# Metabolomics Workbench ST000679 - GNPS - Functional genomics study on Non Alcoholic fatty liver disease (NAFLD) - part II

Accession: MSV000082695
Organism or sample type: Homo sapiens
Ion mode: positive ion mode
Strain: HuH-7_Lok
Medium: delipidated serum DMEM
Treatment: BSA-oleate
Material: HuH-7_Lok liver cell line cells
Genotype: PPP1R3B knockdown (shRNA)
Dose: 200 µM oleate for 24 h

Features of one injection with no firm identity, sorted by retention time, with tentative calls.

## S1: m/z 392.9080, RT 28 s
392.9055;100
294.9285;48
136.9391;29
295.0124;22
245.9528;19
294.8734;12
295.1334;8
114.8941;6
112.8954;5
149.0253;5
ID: Likely inorganic or metal-containing ion. Confidence 0.80.

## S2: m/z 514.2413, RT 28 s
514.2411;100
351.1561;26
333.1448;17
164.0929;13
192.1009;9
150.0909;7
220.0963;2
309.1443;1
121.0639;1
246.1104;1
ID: [M+H]+ of C24H31N7O6, probably N-Acetylpuromycin, COc1ccc(CC(NC(C)=O)C(=O)NC2C(CO)OC(n3cnc4c(N(C)C)ncnc43)C2O)cc1. Confidence 0.77.
Structure candidates for C24H31N7O6 [M+H]+, most likely first: N-Acetylpuromycin, COc1ccc(CC(NC(C)=O)C(=O)NC2C(CO)OC(n3cnc4c(N(C)C)ncnc43)C2O)cc1 77%; something else 23%
Annotated peaks: 150.0909 C9H12NO+; 164.0929 C7H10N5+ from *n1cnc2c(N(C)C)ncnc21; 220.0963 C12H14NO3+ from *C(=O)C(Cc1ccc(OC)cc1)NC(C)=O; 514.2411 C24H32N7O6+ precursor

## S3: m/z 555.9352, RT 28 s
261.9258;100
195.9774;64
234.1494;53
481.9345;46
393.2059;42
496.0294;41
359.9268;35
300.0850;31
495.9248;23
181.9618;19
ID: Likely inorganic or metal-containing ion. Confidence 0.65.
